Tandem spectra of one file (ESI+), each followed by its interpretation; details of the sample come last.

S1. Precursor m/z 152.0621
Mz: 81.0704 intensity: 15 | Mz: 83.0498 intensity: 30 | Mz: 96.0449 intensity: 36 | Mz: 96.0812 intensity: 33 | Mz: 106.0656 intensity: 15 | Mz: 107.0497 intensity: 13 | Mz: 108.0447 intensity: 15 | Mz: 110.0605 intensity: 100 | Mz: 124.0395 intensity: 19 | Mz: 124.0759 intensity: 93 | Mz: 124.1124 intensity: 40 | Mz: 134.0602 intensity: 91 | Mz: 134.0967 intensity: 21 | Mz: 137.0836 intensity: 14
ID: Not annotated. Observed at 3.9 min.

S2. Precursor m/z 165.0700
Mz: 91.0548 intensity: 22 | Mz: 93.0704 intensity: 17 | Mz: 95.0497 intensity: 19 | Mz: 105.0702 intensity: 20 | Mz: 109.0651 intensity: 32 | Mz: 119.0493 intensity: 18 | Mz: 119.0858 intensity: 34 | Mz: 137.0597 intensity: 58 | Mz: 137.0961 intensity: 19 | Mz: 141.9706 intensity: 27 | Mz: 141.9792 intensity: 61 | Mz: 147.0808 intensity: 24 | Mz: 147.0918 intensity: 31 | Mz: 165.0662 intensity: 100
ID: Low-mass fragments fit 91.0548 C7H7+. Commonly read as 91.0548 (benzyl or tropylium), though other structures fit. Observed at 3.9 min.

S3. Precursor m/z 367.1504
Mz: 233.0812 intensity: 2 id: C13H13O4+ (loss of C4H10N2O3) | Mz: 289.1198 intensity: 3 id: C15H17N2O4+ (loss of C2H6O3) | Mz: 293.1153 intensity: 3 | Mz: 303.3344 intensity: 2 | Mz: 305.1141 intensity: 2 id: C15H17N2O5+ (loss of C2H6O2) | Mz: 305.1501 intensity: 4 id: C16H21N2O4+ (loss of CH2O3) | Mz: 307.1295 intensity: 3 id: C15H19N2O5+ (loss of C2H4O2) | Mz: 321.1107 intensity: 5 | Mz: 321.1458 intensity: 5 id: C16H21N2O5+ (loss of CH2O2) | Mz: 335.1243 intensity: 5 id: C16H19N2O6+ (loss of CH4O) | Mz: 349.1045 intensity: 8 | Mz: 349.1397 intensity: 20 id: C17H21N2O6+ (loss of H2O) | Mz: 349.1749 intensity: 6 | Mz: 367.1509 intensity: 100 id: C17H23N2O7+ precursor
ID: Likely formula C17H22N2O7 ([M+H]+, ion C17H23N2O7+). Observed at 3.9 min.

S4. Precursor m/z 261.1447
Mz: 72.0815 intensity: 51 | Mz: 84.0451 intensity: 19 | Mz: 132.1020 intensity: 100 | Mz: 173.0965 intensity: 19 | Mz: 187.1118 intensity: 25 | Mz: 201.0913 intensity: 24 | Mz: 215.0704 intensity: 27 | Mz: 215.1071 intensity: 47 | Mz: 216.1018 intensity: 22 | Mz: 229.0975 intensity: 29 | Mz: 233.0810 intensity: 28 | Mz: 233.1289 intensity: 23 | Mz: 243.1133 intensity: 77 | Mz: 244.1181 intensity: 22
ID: The ion is C11H21N2O5+. A better scan would help confirm this. Observed at 3.9 min.

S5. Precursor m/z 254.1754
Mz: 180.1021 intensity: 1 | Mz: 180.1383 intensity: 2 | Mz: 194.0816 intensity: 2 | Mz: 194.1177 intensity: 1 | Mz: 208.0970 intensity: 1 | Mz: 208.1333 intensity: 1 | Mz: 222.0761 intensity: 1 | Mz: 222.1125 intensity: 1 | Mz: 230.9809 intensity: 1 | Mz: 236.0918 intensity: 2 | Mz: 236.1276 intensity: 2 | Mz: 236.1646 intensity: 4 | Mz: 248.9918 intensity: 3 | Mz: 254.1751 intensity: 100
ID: Ion formula probably C14H24NO3+. This spectrum alone may not be enough to confirm it. Observed at 3.9 min.

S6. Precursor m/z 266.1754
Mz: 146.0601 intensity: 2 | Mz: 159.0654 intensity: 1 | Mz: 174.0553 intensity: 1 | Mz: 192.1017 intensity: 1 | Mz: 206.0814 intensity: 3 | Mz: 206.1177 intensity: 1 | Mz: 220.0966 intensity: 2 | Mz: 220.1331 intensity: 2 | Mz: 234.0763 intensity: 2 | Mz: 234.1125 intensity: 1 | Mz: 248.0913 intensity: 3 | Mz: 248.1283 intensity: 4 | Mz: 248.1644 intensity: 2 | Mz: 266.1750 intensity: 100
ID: Ion formula probably C15H24NO3+. Observed at 4.0 min.

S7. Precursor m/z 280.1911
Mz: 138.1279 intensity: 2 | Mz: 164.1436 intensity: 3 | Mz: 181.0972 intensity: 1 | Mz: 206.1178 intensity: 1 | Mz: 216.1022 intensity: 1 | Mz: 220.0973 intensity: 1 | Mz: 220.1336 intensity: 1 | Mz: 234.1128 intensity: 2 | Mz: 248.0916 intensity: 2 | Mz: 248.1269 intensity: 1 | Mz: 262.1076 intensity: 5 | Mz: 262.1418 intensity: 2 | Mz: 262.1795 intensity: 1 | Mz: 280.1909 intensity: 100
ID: Low-mass fragments fit 164.1436 C11H18N+, 138.1279 C9H16N+. Observed at 4.0 min.

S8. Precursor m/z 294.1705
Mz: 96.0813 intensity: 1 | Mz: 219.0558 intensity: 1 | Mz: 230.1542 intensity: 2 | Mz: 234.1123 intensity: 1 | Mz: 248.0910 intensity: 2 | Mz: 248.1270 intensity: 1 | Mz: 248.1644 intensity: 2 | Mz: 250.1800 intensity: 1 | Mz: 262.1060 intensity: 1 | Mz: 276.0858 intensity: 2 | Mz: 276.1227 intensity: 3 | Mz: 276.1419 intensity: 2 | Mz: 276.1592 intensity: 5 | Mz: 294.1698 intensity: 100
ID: The ion is C16H24NO4+. Observed at 4.0 min.

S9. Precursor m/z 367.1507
Mz: 275.1037 intensity: 6 id: C14H15N2O4+ (loss of C3H8O3) | Mz: 293.1146 intensity: 4 id: C14H17N2O5+ (loss of C3H6O2) | Mz: 305.1504 intensity: 4 id: C16H21N2O4+ (loss of CH2O3) | Mz: 307.1296 intensity: 4 id: C15H19N2O5+ (loss of C2H4O2) | Mz: 321.1109 intensity: 6 | Mz: 321.1455 intensity: 5 id: C16H21N2O5+ (loss of CH2O2) | Mz: 323.1607 intensity: 5 id: C16H23N2O5+ (loss of CO2) | Mz: 331.1310 intensity: 3 | Mz: 335.1246 intensity: 6 id: C16H19N2O6+ (loss of CH4O) | Mz: 339.1214 intensity: 3 | Mz: 349.1062 intensity: 9 | Mz: 349.1393 intensity: 17 id: C17H21N2O6+ (loss of H2O) | Mz: 349.1769 intensity: 5 | Mz: 367.1508 intensity: 100 id: C17H23N2O7+ precursor
ID: Ion formula probably C17H23N2O7+. A better scan would help confirm this. Observed at 4.0 min.

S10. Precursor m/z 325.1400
Mz: 219.0816 intensity: 2 | Mz: 247.1075 intensity: 5 id: C13H15N2O3+ (loss of C2H6O3) | Mz: 261.1242 intensity: 3 id: C14H17N2O3+ (loss of CH2O2 + H2O) | Mz: 265.1192 intensity: 2 id: C13H17N2O4+ (loss of C2H4O2) | Mz: 275.1029 intensity: 3 id: C14H15N2O4+ (loss of CH6O2) | Mz: 279.1003 intensity: 3 | Mz: 279.1351 intensity: 5 id: C14H19N2O4+ (loss of CH2O2) | Mz: 289.1191 intensity: 3 id: C15H17N2O4+ (loss of 2 H2O) | Mz: 293.1132 intensity: 5 id: C14H17N2O5+ (loss of CH4O) | Mz: 303.3327 intensity: 3 | Mz: 307.0949 intensity: 3 | Mz: 307.1288 intensity: 16 id: C15H19N2O5+ (loss of H2O) | Mz: 307.1664 intensity: 3 | Mz: 325.1399 intensity: 100 id: C15H21N2O6+ precursor
ID: Ion formula probably C15H21N2O6+. Observed at 4.0 min.

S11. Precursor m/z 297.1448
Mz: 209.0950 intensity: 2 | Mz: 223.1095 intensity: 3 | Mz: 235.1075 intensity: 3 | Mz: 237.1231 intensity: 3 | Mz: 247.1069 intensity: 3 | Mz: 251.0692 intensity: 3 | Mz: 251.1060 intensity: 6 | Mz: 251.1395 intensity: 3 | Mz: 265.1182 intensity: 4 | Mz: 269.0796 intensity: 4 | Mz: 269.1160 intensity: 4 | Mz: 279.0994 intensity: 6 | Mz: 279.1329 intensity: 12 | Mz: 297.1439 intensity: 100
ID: Ion formula probably C14H21N2O5+. A better scan would help confirm this. Observed at 4.1 min.

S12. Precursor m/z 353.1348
Mz: 136.0757 intensity: 3 id: C8H10NO+ | Mz: 289.1185 intensity: 3 id: C15H17N2O4+ (loss of CH2O2 + H2O) | Mz: 293.1139 intensity: 6 id: C14H17N2O5+ (loss of C2H4O2) | Mz: 303.0973 intensity: 3 | Mz: 307.1298 intensity: 7 id: C15H19N2O5+ (loss of CH2O2) | Mz: 309.1450 intensity: 3 id: C15H21N2O5+ (loss of CO2) | Mz: 317.1133 intensity: 3 id: C16H17N2O5+ (loss of 2 H2O) | Mz: 321.1077 intensity: 6 | Mz: 321.1446 intensity: 4 | Mz: 325.1887 intensity: 6 | Mz: 335.0896 intensity: 4 | Mz: 335.1248 intensity: 20 id: C16H19N2O6+ (loss of H2O) | Mz: 335.1583 intensity: 6 | Mz: 353.1346 intensity: 100 id: C16H21N2O7+ precursor
ID: Ion formula probably C16H21N2O7+. A better scan would help confirm this. Observed at 4.1 min.

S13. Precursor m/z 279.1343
Mz: 124.0761 intensity: 1 id: C7H10NO+ (loss of C7H9NO3) | Mz: 217.1338 intensity: 3 id: C13H17N2O+ (loss of CH2O3) | Mz: 219.0562 intensity: 1 | Mz: 219.1122 intensity: 3 | Mz: 233.0902 intensity: 1 | Mz: 233.1284 intensity: 4 id: C13H17N2O2+ (loss of CH2O2) | Mz: 234.1134 intensity: 1 id: C13H16NO3+ (loss of CH3NO) | Mz: 235.1435 intensity: 1 | Mz: 247.1075 intensity: 4 id: C13H15N2O3+ (loss of CH4O) | Mz: 261.0889 intensity: 1 | Mz: 261.1237 intensity: 17 id: C14H17N2O3+ (loss of H2O) | Mz: 261.1577 intensity: 1 | Mz: 262.1438 intensity: 1 | Mz: 279.1333 intensity: 100 id: C14H19N2O4+ precursor
ID: Ion formula probably C14H19N2O4+. Observed at 4.1 min.

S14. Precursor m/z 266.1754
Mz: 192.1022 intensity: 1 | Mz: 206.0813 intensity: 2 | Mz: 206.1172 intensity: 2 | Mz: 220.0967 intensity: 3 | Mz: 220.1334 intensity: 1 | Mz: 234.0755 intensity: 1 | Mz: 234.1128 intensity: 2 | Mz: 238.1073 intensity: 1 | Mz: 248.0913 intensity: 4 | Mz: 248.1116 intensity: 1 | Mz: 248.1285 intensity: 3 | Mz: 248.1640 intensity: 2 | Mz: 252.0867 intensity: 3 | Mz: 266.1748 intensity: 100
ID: Ion formula probably C15H24NO3+. Observed at 4.1 min.

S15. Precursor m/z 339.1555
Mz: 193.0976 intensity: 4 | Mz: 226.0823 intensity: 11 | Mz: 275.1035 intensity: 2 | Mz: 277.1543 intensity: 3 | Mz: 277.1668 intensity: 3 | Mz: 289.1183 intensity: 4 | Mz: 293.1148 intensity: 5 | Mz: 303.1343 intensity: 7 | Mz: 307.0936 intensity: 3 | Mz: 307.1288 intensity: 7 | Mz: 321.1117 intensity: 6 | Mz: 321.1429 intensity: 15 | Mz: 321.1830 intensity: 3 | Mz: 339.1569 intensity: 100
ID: The ion is C16H23N2O6+. This ion alone may not settle the call. Observed at 4.1 min.

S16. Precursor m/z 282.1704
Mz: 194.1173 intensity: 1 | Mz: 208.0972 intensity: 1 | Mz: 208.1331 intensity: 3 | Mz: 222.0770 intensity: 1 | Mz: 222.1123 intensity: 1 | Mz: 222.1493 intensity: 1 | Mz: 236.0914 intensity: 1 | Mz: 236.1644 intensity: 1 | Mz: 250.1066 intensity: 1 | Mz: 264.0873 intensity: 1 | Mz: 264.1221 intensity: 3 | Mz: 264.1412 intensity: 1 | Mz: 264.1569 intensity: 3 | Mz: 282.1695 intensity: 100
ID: Likely formula C15H23NO4 ([M+H]+, ion C15H24NO4+). Observed at 4.1 min.

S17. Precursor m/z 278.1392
Mz: 160.1121 intensity: 1 id: C11H14N+ (loss of C4H6O4) | Mz: 190.0865 intensity: 1 id: C11H12NO2+ (loss of C4H8O2) | Mz: 192.0517 intensity: 1 | Mz: 204.1019 intensity: 1 id: C12H14NO2+ (loss of C3H6O2) | Mz: 218.0810 intensity: 1 id: C12H12NO3+ (loss of C3H8O) | Mz: 218.1177 intensity: 2 id: C13H16NO2+ (loss of C2H4O2) | Mz: 232.0963 intensity: 2 | Mz: 232.1329 intensity: 1 id: C14H18NO2+ (loss of CH2O2) | Mz: 246.1123 intensity: 2 id: C14H16NO3+ (loss of CH4O) | Mz: 250.1071 intensity: 1 id: C13H16NO4+ (loss of C2H4) | Mz: 260.0910 intensity: 1 | Mz: 260.1274 intensity: 2 | Mz: 260.1633 intensity: 1 | Mz: 278.1385 intensity: 100 id: C15H20NO4+ precursor
ID: The ion is C15H20NO4+. Observed at 4.1 min.

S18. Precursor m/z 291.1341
Mz: 174.0552 intensity: 7 id: C10H8NO2+ (loss of C5H11NO2) | Mz: 203.0819 intensity: 2 id: C11H11N2O2+ (loss of C4H8O2) | Mz: 231.0769 intensity: 4 id: C12H11N2O3+ (loss of C3H8O) | Mz: 231.1121 intensity: 3 | Mz: 245.0806 intensity: 2 id: C14H13O4+ (loss of CH6N2) | Mz: 245.1289 intensity: 4 id: C14H17N2O2+ (loss of CH2O2) | Mz: 246.1122 intensity: 2 id: C14H16NO3+ (loss of CH3NO) | Mz: 259.0716 intensity: 13 | Mz: 259.1076 intensity: 8 id: C14H15N2O3+ (loss of CH4O) | Mz: 263.1037 intensity: 2 id: C13H15N2O4+ (loss of C2H4) | Mz: 263.1390 intensity: 2 id: C14H19N2O3+ (loss of CO) | Mz: 273.0885 intensity: 3 | Mz: 273.1239 intensity: 9 id: C15H17N2O3+ (loss of H2O) | Mz: 291.1341 intensity: 100 id: C15H19N2O4+ precursor
ID: Likely formula C15H18N2O4 ([M+H]+, ion C15H19N2O4+). Observed at 4.2 min.
Ranked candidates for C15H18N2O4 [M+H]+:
COCCCN1C(=O)C(O)=C(C(C)=O)C1c1ccccn1: 0.10
none of these: 0.90

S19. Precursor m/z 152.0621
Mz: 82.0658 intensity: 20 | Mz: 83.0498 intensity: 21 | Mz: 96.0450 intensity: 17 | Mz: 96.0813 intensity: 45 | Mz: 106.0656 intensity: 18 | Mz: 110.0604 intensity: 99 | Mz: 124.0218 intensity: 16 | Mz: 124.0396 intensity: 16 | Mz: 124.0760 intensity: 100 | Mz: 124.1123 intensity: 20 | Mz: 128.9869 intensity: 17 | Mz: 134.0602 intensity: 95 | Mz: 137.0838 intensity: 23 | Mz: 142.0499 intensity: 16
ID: Unassigned. Observed at 4.2 min.

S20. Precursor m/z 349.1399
Mz: 260.1282 intensity: 2 id: C15H18NO3+ (loss of C2H3NO3) | Mz: 271.1080 intensity: 2 id: C15H15N2O3+ (loss of C2H6O3) | Mz: 275.1035 intensity: 2 id: C14H15N2O4+ (loss of C3H6O2) | Mz: 287.1397 intensity: 4 id: C16H19N2O3+ (loss of CH2O3) | Mz: 289.1205 intensity: 3 | Mz: 303.1361 intensity: 5 | Mz: 305.1496 intensity: 3 id: C16H21N2O4+ (loss of CO2) | Mz: 313.1547 intensity: 2 | Mz: 317.1130 intensity: 5 id: C16H17N2O5+ (loss of CH4O) | Mz: 321.1458 intensity: 2 id: C16H21N2O5+ (loss of CO) | Mz: 331.0926 intensity: 3 | Mz: 331.1304 intensity: 11 id: C17H19N2O5+ (loss of H2O) | Mz: 331.1649 intensity: 10 | Mz: 349.1399 intensity: 100 id: C17H21N2O6+ precursor
ID: The ion is C17H21N2O6+. A better scan would help confirm this. Observed at 4.2 min.

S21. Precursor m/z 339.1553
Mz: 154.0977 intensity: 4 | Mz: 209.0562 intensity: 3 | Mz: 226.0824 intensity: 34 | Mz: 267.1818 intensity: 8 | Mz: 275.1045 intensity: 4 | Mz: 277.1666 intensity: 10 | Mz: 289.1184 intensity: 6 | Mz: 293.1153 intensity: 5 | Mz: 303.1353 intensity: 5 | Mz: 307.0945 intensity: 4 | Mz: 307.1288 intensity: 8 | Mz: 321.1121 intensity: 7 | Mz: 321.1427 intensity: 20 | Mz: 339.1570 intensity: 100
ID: Mass differences fit CH4O to 307.1288, 2 H2O to 303.1353, C2H6O to 293.1153. Low-mass fragments fit 154.0977 C7H12N3O+. Observed at 4.2 min.

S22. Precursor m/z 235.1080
Mz: 130.0653 intensity: 5 id: C9H8N+ (loss of C3H7NO3) | Mz: 157.0761 intensity: 4 id: C10H9N2+ (loss of C2H6O3) | Mz: 158.0603 intensity: 14 id: C10H8NO+ (loss of C2H7NO2) | Mz: 161.0961 intensity: 3 id: C11H13O+ (loss of CH2N2O2) | Mz: 175.0868 intensity: 65 id: C10H11N2O+ (loss of C2H4O2) | Mz: 179.1064 intensity: 3 id: C11H15O2+ (loss of CN2O) | Mz: 189.0905 intensity: 5 | Mz: 193.0967 intensity: 4 id: C10H13N2O2+ (loss of C2H2O) | Mz: 207.1117 intensity: 4 | Mz: 217.0853 intensity: 5 | Mz: 217.0967 intensity: 15 id: C12H13N2O2+ (loss of H2O) | Mz: 217.1330 intensity: 4 | Mz: 218.0815 intensity: 5 id: C12H12NO3+ (loss of NH3) | Mz: 235.1074 intensity: 100 id: C12H15N2O3+ precursor
ID: Likely formula C12H14N2O3 ([M+H]+, ion C12H15N2O3+). Observed at 4.3 min.

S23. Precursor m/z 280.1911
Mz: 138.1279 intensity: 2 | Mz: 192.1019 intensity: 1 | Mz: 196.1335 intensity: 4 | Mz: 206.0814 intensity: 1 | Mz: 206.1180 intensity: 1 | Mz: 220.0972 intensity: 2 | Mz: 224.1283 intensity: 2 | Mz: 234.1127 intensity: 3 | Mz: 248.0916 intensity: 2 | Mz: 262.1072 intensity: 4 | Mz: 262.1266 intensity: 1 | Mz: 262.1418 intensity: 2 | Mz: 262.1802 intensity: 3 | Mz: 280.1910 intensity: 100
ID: Ion formula probably C16H26NO3+. A better scan would help confirm this. Observed at 4.3 min.

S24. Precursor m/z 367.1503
Mz: 259.1089 intensity: 4 id: C14H15N2O3+ (loss of C3H8O4) | Mz: 275.1029 intensity: 3 id: C14H15N2O4+ (loss of C3H8O3) | Mz: 289.1180 intensity: 4 id: C15H17N2O4+ (loss of C2H6O3) | Mz: 291.1336 intensity: 3 | Mz: 303.0983 intensity: 9 id: C15H15N2O5+ (loss of C2H8O2) | Mz: 307.1303 intensity: 4 id: C15H19N2O5+ (loss of C2H4O2) | Mz: 317.1133 intensity: 7 id: C16H17N2O5+ (loss of CH6O2) | Mz: 321.1127 intensity: 3 | Mz: 321.1453 intensity: 4 id: C16H21N2O5+ (loss of CH2O2) | Mz: 335.1238 intensity: 34 id: C16H19N2O6+ (loss of CH4O) | Mz: 349.1066 intensity: 4 | Mz: 349.1399 intensity: 15 id: C17H21N2O6+ (loss of H2O) | Mz: 349.1761 intensity: 3 | Mz: 367.1510 intensity: 100 id: C17H23N2O7+ precursor
ID: Ion formula probably C17H23N2O7+. A better scan would help confirm this. Observed at 4.3 min.

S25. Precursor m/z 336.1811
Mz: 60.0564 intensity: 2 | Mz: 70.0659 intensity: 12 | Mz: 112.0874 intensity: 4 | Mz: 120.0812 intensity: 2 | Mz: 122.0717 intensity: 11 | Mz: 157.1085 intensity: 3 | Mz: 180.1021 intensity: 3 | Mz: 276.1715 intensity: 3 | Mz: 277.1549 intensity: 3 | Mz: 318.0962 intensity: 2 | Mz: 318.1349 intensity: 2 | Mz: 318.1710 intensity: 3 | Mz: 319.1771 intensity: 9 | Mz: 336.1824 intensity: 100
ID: Ion formula probably C18H26NO5+. A better scan would help confirm this. Observed at 4.3 min.

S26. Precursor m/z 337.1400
Mz: 70.0658 intensity: 4 id: C4H8N+ | Mz: 122.0717 intensity: 3 | Mz: 259.1081 intensity: 2 id: C14H15N2O3+ (loss of C2H6O3) | Mz: 275.1391 intensity: 2 id: C15H19N2O3+ (loss of CH2O3) | Mz: 277.1190 intensity: 4 id: C14H17N2O4+ (loss of C2H4O2) | Mz: 287.1037 intensity: 2 id: C15H15N2O4+ (loss of CH6O2) | Mz: 291.1346 intensity: 5 id: C15H19N2O4+ (loss of CH2O2) | Mz: 293.1498 intensity: 2 id: C15H21N2O4+ (loss of CO2) | Mz: 305.1135 intensity: 7 id: C15H17N2O5+ (loss of CH4O) | Mz: 319.0947 intensity: 2 | Mz: 319.1294 intensity: 13 id: C16H19N2O5+ (loss of H2O) | Mz: 319.1636 intensity: 3 | Mz: 320.1814 intensity: 3 | Mz: 337.1401 intensity: 100 id: C16H21N2O6+ precursor
ID: Ion formula probably C16H21N2O6+. Observed at 4.3 min.

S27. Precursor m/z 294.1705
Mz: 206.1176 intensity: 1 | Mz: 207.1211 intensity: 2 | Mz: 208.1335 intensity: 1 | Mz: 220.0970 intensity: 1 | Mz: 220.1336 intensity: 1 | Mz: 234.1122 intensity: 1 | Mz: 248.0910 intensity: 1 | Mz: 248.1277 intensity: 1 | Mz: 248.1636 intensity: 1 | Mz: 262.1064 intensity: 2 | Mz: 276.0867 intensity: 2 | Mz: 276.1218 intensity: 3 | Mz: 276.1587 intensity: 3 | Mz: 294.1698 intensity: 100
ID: Ion formula probably C16H24NO4+. Observed at 4.3 min.

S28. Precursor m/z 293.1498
Mz: 206.1178 intensity: 17 id: C12H16NO2+ (loss of C3H5NO2) | Mz: 219.1135 intensity: 1 id: C12H15N2O2+ (loss of C3H6O2) | Mz: 233.0924 intensity: 3 id: C12H13N2O3+ (loss of C3H8O) | Mz: 233.1281 intensity: 2 id: C13H17N2O2+ (loss of C2H4O2) | Mz: 247.1088 intensity: 2 id: C13H15N2O3+ (loss of C2H6O) | Mz: 247.1442 intensity: 5 id: C14H19N2O2+ (loss of CH2O2) | Mz: 249.1595 intensity: 2 id: C14H21N2O2+ (loss of CO2) | Mz: 261.0869 intensity: 3 | Mz: 261.1230 intensity: 2 id: C14H17N2O3+ (loss of CH4O) | Mz: 265.1182 intensity: 2 id: C13H17N2O4+ (loss of C2H4) | Mz: 275.1028 intensity: 5 | Mz: 275.1387 intensity: 7 id: C15H19N2O3+ (loss of H2O) | Mz: 276.1222 intensity: 2 | Mz: 293.1494 intensity: 100 id: C15H21N2O4+ precursor
ID: Likely formula C15H20N2O4 ([M+H]+, ion C15H21N2O4+). Observed at 4.3 min.
Ranked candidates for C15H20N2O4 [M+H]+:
Epiderstatin, CC1CC(C)C(O)=NC1=CC(=O)CC1CC(=O)N=C(O)C1: 0.37
Bripiodionen, CC(C)C1OC(=C2C(=O)C(CC(N)=O)N=C2O)C=CC1C: 0.10
none of these: 0.53

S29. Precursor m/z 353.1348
Mz: 167.0819 intensity: 4 id: C8H11N2O2+ (loss of C8H10O5) | Mz: 184.1079 intensity: 5 | Mz: 212.1029 intensity: 4 | Mz: 293.1134 intensity: 4 id: C14H17N2O5+ (loss of C2H4O2) | Mz: 303.3336 intensity: 3 | Mz: 305.1137 intensity: 6 id: C15H17N2O5+ (loss of CH4O2) | Mz: 307.1298 intensity: 5 id: C15H19N2O5+ (loss of CH2O2) | Mz: 307.1781 intensity: 3 | Mz: 321.1095 intensity: 4 id: C15H17N2O6+ (loss of CH4O) | Mz: 325.1877 intensity: 13 | Mz: 335.0885 intensity: 3 | Mz: 335.1252 intensity: 16 id: C16H19N2O6+ (loss of H2O) | Mz: 335.1612 intensity: 6 | Mz: 353.1347 intensity: 100 id: C16H21N2O7+ precursor
ID: Ion formula probably C16H21N2O7+. A better scan would help confirm this. Observed at 4.3 min.

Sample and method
Listed for the study as a whole: Synechococcus, environmental samples
Mass spectrometer: Orbitrap QExactive HF
Study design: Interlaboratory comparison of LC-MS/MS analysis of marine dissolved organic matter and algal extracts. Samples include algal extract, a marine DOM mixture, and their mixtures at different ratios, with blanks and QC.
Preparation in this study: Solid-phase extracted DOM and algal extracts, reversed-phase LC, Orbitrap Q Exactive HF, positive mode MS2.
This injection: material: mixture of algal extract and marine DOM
Study: DOM Interlab-LCMS 2021 - lab15
MassIVE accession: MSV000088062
